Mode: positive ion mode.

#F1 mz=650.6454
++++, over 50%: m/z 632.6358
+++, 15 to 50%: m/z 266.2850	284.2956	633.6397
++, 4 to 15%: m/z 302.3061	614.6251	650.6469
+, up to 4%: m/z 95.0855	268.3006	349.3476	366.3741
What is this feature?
Tentatively the lipid Cer 42:1;O2 (C42H83NO3, [M+H]+). Eluted at 1486 s.
Peak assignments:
m/z 650.6469 C42H84NO3+ precursor
m/z 632.6358 C42H82NO2+ loss of H2O
m/z 614.6251 C42H80NO+ loss of 2 H2O
m/z 302.3061 C18H40NO2+
m/z 284.2956 C18H38NO+
m/z 266.2850 C18H36N+

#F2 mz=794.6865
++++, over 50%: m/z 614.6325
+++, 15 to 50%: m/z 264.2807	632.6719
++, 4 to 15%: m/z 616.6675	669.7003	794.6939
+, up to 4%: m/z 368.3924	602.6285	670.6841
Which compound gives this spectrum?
Ion formula C48H92NO7+; adduct and structure open. This scan alone may not settle the call. Eluted at 1474 s.

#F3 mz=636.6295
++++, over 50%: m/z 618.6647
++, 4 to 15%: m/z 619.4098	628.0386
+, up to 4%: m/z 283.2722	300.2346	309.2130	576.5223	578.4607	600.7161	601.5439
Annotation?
Ion formula C41H82NO3+; adduct and structure open. This scan alone may not settle the call. Much of the strong signal is not assigned to this ion. Eluted at 1495 s.

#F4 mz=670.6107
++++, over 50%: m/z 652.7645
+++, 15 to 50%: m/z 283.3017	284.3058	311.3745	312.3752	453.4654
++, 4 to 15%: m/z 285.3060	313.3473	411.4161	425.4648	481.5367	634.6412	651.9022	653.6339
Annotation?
Ion formula C42H81NNaO3+; adduct and structure open. Another ion of the same compound would help confirm this. Eluted at 1483 s.

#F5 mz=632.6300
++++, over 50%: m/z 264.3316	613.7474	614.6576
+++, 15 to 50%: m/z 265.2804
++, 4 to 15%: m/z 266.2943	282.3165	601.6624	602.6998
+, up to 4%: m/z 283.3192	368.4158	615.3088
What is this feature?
Reads as inorganic or metal-containing ion. This scan alone may not settle the call. Eluted at 1469 s.

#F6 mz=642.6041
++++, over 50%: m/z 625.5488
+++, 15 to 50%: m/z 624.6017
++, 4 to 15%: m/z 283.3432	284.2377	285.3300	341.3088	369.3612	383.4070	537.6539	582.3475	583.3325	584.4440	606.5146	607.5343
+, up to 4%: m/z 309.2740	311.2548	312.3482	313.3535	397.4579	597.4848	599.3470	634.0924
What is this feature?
Tentative composition C39H80NO5+. Eluted at 1507 s.

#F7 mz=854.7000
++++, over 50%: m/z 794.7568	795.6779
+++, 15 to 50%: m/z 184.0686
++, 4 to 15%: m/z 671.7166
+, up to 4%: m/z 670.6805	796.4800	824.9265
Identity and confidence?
Tentative composition C50H97NO7P+. This scan alone may not settle the call. Much of the strong signal is not assigned to this ion. Eluted at 1450 s.

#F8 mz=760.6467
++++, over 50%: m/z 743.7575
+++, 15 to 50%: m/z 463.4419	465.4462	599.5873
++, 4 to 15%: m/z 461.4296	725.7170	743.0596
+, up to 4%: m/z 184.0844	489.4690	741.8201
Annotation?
Ion formula C47H86NO6+; adduct and structure open. This scan alone may not settle the call. Much of the strong signal is not assigned to this ion. Eluted at 1497 s.

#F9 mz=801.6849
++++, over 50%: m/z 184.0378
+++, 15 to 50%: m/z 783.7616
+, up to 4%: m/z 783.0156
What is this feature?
Tentatively the lipid SM 41:1;O2 (C46H93N2O6P, [M+H]+). Eluted at 1444 s.
Peak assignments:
m/z 184.0378 C4H11NO5P+

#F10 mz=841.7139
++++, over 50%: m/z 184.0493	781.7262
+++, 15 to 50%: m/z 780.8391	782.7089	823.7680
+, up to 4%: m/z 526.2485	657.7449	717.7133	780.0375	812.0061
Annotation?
Tentative composition C49H98N2O6P+. This scan alone may not settle the call. Eluted at 1459 s.

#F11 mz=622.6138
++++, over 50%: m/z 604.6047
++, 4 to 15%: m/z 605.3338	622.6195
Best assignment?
Likely formula C40H79NO3 ([M+H]+, ion C40H80NO3+). Eluted at 1470 s.
Peak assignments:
m/z 622.6195 C40H80NO3+ precursor
m/z 604.6047 C40H78NO2+ loss of H2O

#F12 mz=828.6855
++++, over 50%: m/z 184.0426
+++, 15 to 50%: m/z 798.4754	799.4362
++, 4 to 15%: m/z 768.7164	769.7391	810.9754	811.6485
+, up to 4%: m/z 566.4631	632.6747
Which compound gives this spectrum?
Ion formula C48H95NO7P+; adduct and structure open. This scan alone may not settle the call. Eluted at 1450 s.

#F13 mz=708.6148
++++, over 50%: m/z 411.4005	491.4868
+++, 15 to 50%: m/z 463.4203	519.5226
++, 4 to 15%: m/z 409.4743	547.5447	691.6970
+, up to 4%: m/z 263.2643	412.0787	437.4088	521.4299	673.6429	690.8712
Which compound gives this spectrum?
Ion formula C43H82NO6+; adduct and structure open. This scan alone may not settle the call. Eluted at 1480 s.

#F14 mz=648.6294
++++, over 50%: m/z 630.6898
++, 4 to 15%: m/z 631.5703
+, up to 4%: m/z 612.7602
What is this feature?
Ion formula C42H82NO3+; adduct and structure open. This scan alone may not settle the call. Much of the strong signal is not assigned to this ion. Eluted at 1468 s.

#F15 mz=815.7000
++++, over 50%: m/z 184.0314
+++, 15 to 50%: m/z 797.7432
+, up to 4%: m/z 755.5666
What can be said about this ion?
Ion formula C47H96N2O6P+; adduct and structure open. Eluted at 1477 s.

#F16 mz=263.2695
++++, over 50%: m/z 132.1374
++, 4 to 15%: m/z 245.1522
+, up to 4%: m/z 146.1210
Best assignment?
Tentative composition C14H35N2O2+. This scan alone may not settle the call. Eluted at 1489 s.

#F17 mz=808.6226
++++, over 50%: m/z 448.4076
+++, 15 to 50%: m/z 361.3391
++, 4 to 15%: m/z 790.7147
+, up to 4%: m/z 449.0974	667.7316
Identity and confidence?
Ion formula C47H87NO7P+; adduct and structure open. Likely class: Glycerophospholipids. This scan alone may not settle the call. Eluted at 1447 s.

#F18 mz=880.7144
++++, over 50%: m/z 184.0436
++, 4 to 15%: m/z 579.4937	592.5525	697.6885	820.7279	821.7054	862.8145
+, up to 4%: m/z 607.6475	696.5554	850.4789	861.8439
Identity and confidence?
Tentative composition C52H99NO7P+. This scan alone may not settle the call. Eluted at 1457 s.
Peak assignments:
m/z 821.7054 C50H96NO5P+•
m/z 697.6885 C48H89O2+
m/z 579.4937 C36H68O3P+

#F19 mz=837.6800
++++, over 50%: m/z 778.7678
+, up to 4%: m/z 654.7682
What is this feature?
Ion formula C47H95N2NaO6P+; adduct and structure open. This scan alone may not settle the call. Much of the strong signal is not assigned to this ion. Eluted at 1466 s.

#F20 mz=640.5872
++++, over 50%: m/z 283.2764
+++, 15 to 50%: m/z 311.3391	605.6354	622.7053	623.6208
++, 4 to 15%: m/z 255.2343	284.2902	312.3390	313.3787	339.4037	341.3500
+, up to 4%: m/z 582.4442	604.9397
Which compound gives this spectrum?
Tentative composition C39H78NO5+. Much of the strong signal is not assigned to this ion. Eluted at 1460 s.

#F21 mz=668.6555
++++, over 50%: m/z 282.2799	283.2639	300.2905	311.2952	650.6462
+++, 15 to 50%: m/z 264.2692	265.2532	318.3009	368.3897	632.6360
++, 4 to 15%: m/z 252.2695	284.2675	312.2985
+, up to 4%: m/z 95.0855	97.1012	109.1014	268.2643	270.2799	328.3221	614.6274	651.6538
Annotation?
Likely the lipid Cer 42:0;O3 (C42H85NO4, [M+H]+). Eluted at 1492 s.
Peak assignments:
m/z 650.6462 C42H84NO3+ loss of H2O
m/z 632.6360 C42H82NO2+ loss of 2 H2O
m/z 368.3897 C24H50NO+
m/z 318.3009 C18H40NO3+
m/z 311.2952 C20H39O2+
m/z 300.2905 C18H38NO2+
m/z 283.2639 C18H35O2+
m/z 282.2799 C18H36NO+
m/z 265.2532 C18H33O+
m/z 264.2692 C18H34N+
m/z 252.2695 C17H34N+

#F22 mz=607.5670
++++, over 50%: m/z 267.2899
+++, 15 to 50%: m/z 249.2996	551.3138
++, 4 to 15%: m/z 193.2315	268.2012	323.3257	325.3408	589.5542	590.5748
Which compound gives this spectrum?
Ion formula C39H75O4+; adduct and structure open. This scan alone may not settle the call. Eluted at 1503 s.

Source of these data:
Instrument: LTQ Velos ETD
Run type: pooled QC
Method: LC-MS/MS lipidomics positive mode
Project: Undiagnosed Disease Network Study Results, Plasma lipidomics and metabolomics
